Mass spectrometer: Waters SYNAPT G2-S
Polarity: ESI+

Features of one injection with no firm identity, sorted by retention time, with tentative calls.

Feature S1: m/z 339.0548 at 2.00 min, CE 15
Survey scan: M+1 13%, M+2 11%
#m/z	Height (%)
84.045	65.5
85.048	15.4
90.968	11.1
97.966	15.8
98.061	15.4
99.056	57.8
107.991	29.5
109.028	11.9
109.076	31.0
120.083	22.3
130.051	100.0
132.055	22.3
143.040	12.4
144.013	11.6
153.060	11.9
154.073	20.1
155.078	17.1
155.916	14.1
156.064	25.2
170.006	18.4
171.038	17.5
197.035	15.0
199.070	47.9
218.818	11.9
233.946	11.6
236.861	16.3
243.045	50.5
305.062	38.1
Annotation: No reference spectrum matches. No formula scored well.

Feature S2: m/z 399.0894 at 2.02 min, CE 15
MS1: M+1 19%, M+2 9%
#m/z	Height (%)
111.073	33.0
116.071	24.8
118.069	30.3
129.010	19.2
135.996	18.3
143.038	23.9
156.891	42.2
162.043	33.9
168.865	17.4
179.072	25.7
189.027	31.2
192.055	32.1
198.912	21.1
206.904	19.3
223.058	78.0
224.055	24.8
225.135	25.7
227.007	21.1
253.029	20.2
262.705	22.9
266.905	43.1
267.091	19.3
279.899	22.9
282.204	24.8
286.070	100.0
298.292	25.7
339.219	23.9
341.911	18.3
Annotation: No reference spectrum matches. No formula scored well. Losses from the precursor: C6H8O6 to 223.058.

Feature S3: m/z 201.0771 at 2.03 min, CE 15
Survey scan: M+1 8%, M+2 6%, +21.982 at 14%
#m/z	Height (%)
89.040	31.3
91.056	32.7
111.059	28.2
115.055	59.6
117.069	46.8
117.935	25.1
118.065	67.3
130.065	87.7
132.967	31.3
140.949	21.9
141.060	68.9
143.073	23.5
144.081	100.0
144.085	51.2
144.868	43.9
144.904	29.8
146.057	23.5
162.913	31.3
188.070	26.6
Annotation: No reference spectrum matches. No formula scored well.
